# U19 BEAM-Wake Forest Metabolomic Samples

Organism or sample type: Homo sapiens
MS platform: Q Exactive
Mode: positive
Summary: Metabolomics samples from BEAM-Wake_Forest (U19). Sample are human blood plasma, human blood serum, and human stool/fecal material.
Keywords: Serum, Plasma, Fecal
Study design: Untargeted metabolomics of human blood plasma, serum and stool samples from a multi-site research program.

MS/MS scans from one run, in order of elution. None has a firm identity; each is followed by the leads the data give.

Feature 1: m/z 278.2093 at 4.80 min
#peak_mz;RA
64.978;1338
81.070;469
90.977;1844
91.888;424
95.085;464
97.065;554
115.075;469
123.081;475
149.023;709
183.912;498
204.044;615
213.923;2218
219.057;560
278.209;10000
Composition C15H29NNaO2+; not identified further. Another ion of the same compound would help confirm this.

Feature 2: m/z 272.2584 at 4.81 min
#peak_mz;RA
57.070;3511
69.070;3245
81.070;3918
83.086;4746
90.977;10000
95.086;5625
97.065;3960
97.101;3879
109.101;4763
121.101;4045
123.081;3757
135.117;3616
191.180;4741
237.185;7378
Composition C16H34NO2+; not identified further. This scan alone may not settle the call. (p = 0.92).
Peak assignments: m/z 191.180 C14H23+ loss of C2H11NO2; m/z 135.117 C10H15+; m/z 123.081 C8H11O+; m/z 121.101 C9H13+; m/z 109.101 C8H13+; m/z 97.101 C7H13+; m/z 97.065 C6H9O+; m/z 95.086 C7H11+; m/z 83.086 C6H11+; m/z 81.070 C6H9+; m/z 69.070 C5H9+; m/z 57.070 C4H9+

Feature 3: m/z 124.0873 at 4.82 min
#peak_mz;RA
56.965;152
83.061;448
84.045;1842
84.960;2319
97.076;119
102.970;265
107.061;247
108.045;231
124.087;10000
Best ion formula, uncertain: C6H10N3+. The call may need more than this one scan.

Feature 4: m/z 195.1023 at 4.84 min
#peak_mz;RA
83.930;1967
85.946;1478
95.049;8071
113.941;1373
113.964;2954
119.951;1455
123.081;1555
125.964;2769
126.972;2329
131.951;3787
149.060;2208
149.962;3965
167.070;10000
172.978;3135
Likely formula C11H14O3 ([M+H]+, ion C11H15O3+). Much of the strong signal is not assigned to this ion.

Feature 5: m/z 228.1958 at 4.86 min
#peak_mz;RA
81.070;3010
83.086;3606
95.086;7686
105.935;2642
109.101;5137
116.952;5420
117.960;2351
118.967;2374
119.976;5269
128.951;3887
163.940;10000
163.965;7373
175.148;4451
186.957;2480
Composition C13H26NO2+; not identified further. This scan alone may not settle the call. Much of the strong signal is not assigned to this ion.

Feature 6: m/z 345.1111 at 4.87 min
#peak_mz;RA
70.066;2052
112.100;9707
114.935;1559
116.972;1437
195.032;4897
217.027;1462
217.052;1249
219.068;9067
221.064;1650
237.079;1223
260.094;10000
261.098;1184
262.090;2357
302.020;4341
Probably not a sample metabolite as such: iron adduct ion, FeC13H25N2O5+. (p = 0.81)

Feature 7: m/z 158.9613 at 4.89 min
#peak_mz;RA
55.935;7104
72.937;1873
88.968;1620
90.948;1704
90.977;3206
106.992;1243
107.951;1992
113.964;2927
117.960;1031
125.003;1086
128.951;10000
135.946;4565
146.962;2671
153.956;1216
Reads as inorganic or metal-containing ion. (p = 0.80)

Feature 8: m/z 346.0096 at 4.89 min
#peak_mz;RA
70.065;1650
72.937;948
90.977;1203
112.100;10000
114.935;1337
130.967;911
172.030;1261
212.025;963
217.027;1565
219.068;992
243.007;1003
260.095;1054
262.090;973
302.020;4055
Probably not a sample metabolite as such: iron adduct ion, FeC10H14N2O8+. This scan alone may not settle the call. (p = 0.70)

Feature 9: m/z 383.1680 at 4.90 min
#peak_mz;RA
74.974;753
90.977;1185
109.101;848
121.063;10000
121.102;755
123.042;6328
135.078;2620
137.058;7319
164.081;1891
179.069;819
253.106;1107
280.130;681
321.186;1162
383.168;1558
By mass alone: 121.102 C9H13+, 109.101 C8H13+. Ranked ion formulas (unconfirmed): C17H28NaO8+ 0.28. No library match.

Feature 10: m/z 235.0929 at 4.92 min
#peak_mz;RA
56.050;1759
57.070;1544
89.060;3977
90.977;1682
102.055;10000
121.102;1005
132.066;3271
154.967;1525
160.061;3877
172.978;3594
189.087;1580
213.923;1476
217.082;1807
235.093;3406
[M+H]+ of C8H14N2O6; best candidate, uncertain: Ethylenediaminetriacetic acid, O=C(O)CNCCN(CC(=O)O)CC(=O)O. (p = 0.66).
Possible structures for C8H14N2O6 [M+H]+ (probability): Ethylenediaminetriacetic acid, O=C(O)CNCCN(CC(=O)O)CC(=O)O: 0.66; not listed: 0.34
Peak assignments: m/z 235.093 C8H15N2O6+ (precursor); m/z 217.082 C8H13N2O5+ loss of H2O; m/z 189.087 C7H13N2O4+ loss of CH2O2; m/z 160.061 C6H10NO4+ loss of C2H5NO2; m/z 132.066 C5H10NO3+; m/z 102.055 C4H8NO2+; m/z 89.060 C4H9O2+; m/z 57.070 C4H9+; m/z 56.050 C3H6N+

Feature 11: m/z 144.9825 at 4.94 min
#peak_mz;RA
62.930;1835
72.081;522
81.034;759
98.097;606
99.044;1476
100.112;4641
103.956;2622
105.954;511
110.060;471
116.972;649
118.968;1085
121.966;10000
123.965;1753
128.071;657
Reads as inorganic or metal-containing ion. This scan alone may not settle the call. (p = 0.78)

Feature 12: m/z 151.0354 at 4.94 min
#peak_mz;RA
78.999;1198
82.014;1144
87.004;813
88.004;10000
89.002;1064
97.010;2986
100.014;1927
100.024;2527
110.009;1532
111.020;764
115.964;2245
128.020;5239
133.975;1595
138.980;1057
Probably not a sample metabolite as such: magnesium adduct ion, MgC5H7N2O2+. This scan alone may not settle the call. (p = 0.77)

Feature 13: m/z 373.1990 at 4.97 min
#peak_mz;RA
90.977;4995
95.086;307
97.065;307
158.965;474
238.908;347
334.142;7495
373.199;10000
Best ion formula, uncertain: C20H30NaO5+. Another ion of the same compound would help confirm this. Much of the strong signal is not assigned to this ion.

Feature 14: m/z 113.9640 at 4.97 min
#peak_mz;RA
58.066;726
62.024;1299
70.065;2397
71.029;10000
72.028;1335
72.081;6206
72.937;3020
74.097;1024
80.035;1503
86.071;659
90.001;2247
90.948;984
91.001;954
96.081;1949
No formula scored well. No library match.

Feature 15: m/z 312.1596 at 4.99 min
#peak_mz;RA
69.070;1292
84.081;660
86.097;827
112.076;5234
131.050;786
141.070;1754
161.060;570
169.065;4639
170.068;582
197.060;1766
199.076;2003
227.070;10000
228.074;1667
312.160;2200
[M+H]+ of C19H21NO3, probably Piperettine, O=C(C=CC=CC=Cc1ccc2c(c1)OCO2)N1CCCCC1. (p = 0.72).
Possible structures for C19H21NO3 [M+H]+ (probability): Piperettine, O=C(C=CC=CC=Cc1ccc2c(c1)OCO2)N1CCCCC1: 0.72; not listed: 0.28
Peak assignments: m/z 312.160 C19H22NO3+ (precursor); m/z 227.070 C14H11O3+ loss of C5H11N; m/z 199.076 C13H11O2+; m/z 197.060 C13H9O2+; m/z 169.065 C12H9O+; m/z 161.060 C10H9O2+; m/z 141.070 C11H9+; m/z 131.050 C9H7O+; m/z 112.076 C6H10NO+; m/z 86.097 C5H12N+; m/z 84.081 C5H10N+ tetrahydropyridinium (piperidine type); m/z 69.070 C5H9+

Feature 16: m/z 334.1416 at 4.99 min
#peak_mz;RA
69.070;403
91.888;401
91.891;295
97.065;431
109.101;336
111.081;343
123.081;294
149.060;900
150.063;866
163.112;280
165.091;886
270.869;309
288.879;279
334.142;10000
[M+Na]+ of C19H21NO3; best candidate, uncertain: Piperettine, O=C(C=CC=CC=Cc1ccc2c(c1)OCO2)N1CCCCC1. Class: Benzodioxoles. Another ion of the same compound would help confirm this. (p = 0.67).
Peak assignments: m/z 334.142 C19H21NNaO3+ (precursor); m/z 165.091 C10H13O2+; m/z 163.112 C11H15O+; m/z 149.060 C9H9O2+; m/z 123.081 C8H11O+; m/z 111.081 C7H11O+; m/z 109.101 C8H13+; m/z 97.065 C6H9O+; m/z 69.070 C5H9+

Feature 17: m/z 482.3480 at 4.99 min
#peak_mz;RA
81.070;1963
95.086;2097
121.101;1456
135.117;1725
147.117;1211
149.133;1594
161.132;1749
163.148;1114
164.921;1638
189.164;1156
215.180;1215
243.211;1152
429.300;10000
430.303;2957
Likely formula C27H44O6 ([M+NH4]+, ion C27H48NO6+). Class: Steroids and steroid derivatives. (p = 0.82).
Peak assignments: m/z 429.300 C27H41O4+ loss of 2 H2O + NH3; m/z 243.211 C18H27+; m/z 215.180 C16H23+; m/z 189.164 C14H21+; m/z 163.148 C12H19+; m/z 161.132 C12H17+; m/z 149.133 C11H17+; m/z 147.117 C11H15+; m/z 135.117 C10H15+; m/z 121.101 C9H13+; m/z 95.086 C7H11+; m/z 81.070 C6H9+

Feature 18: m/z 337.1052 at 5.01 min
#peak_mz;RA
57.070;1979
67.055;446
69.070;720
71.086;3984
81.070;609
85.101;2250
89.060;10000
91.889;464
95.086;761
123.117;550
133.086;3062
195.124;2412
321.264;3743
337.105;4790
Best ion formula, uncertain: C18H18NaO5+. Another ion of the same compound would help confirm this. (p = 0.86).
Peak assignments: m/z 337.105 C18H18NaO5+ (precursor); m/z 95.086 C7H11+; m/z 85.101 C6H13+; m/z 81.070 C6H9+; m/z 71.086 C5H11+; m/z 69.070 C5H9+; m/z 67.055 C5H7+; m/z 57.070 C4H9+

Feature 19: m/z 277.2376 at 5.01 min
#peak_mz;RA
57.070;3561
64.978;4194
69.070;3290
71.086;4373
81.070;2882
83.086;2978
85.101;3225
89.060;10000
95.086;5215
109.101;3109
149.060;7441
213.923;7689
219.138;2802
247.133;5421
Best ion formula, uncertain: C15H33O4+. (p = 0.66).
Peak assignments: m/z 109.101 C8H13+; m/z 95.086 C7H11+; m/z 85.101 C6H13+; m/z 83.086 C6H11+; m/z 81.070 C6H9+; m/z 71.086 C5H11+; m/z 69.070 C5H9+; m/z 57.070 C4H9+

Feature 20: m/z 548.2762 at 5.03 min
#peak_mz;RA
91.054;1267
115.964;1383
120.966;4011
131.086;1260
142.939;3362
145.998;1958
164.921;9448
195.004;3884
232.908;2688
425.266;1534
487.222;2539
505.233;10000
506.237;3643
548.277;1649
Probably LPE 22:6, C27H44NO7P, as [M+Na]+.

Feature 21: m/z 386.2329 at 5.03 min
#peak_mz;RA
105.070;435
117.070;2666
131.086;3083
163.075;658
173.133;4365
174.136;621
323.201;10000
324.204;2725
[M+NH4]+ of C23H28O4; best candidate, uncertain: CC(C(=O)O)c1ccc(CCCCCc2ccc(C(C)C(=O)O)cc2)cc1. Class: Prenol lipids. (p = 0.54).
Possible structures for C23H28O4 [M+NH4]+ (probability): CC(C(=O)O)c1ccc(CCCCCc2ccc(C(C)C(=O)O)cc2)cc1: 0.54; 2-[4-[7-[4-(carboxymethyl)phenyl]heptyl]phenyl]acetic acid, O=C(O)Cc1ccc(CCCCCCCc2ccc(CC(=O)O)cc2)cc1: 0.09; CC(C(=O)O)c1ccc(CC(C)(C)Cc2ccc(C(C)C(=O)O)cc2)cc1: 0.05; not listed: 0.32
Peak assignments: m/z 323.201 C22H27O2+ loss of CH5NO2; m/z 173.133 C13H17+; m/z 163.075 C10H11O2+; m/z 131.086 C10H11+; m/z 117.070 C9H9+; m/z 105.070 C8H9+

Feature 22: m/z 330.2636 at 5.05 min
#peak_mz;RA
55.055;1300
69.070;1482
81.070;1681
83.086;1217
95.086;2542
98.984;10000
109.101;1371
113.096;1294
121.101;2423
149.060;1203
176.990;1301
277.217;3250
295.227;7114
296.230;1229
Likely formula C18H32O4 ([M+NH4]+, ion C18H36NO4+). (p = 0.94).
Peak assignments: m/z 295.227 C18H31O3+ loss of H2O + NH3; m/z 277.217 C18H29O2+ loss of 2 H2O + NH3; m/z 149.060 C9H9O2+; m/z 121.101 C9H13+; m/z 113.096 C7H13O+; m/z 109.101 C8H13+; m/z 95.086 C7H11+; m/z 83.086 C6H11+; m/z 81.070 C6H9+; m/z 69.070 C5H9+; m/z 55.055 C4H7+

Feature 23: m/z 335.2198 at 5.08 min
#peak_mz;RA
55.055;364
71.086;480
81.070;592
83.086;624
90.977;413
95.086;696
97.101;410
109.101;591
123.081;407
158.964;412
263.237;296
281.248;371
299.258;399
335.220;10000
Likely formula C18H32O4 ([M+Na]+, ion C18H32NaO4+). This scan alone may not settle the call. (p = 0.78).
Peak assignments: m/z 335.220 C18H32NaO4+ (precursor); m/z 123.081 C8H11O+; m/z 109.101 C8H13+; m/z 97.101 C7H13+; m/z 95.086 C7H11+; m/z 83.086 C6H11+; m/z 81.070 C6H9+; m/z 71.086 C5H11+; m/z 55.055 C4H7+

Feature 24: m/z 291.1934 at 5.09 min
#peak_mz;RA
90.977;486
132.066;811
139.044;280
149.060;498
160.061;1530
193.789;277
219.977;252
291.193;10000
Composition C16H28NaO3+; not identified further. Another ion of the same compound would help confirm this.

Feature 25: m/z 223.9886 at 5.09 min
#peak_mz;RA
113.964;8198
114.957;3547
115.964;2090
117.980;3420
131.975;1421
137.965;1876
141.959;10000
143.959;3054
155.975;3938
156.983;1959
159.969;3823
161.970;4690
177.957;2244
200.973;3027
Reads as inorganic or metal-containing ion. (p = 0.80)

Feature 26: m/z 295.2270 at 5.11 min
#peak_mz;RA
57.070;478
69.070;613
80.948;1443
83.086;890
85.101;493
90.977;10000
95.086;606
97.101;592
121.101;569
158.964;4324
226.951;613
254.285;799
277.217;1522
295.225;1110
Likely formula C18H30O3 ([M+H]+, ion C18H31O3+). Much of the strong signal is not assigned to this ion.

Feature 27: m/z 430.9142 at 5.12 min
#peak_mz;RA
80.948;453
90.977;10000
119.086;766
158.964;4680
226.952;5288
Probably not a sample metabolite as such: salt cluster ion, C6H6O12Na7+. (p = 0.84)

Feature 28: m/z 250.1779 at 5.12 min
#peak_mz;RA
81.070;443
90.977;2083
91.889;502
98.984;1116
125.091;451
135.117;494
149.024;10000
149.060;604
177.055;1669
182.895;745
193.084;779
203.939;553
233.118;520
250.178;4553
Composition C13H25NNaO2+; not identified further. Another ion of the same compound would help confirm this. Much of the strong signal is not assigned to this ion.

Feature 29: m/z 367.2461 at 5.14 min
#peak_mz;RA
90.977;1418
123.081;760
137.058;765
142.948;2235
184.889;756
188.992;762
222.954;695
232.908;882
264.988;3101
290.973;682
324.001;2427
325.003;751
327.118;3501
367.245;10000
Best ion formula, uncertain: C19H36NaO5+. Another ion of the same compound would help confirm this. Much of the strong signal is not assigned to this ion.
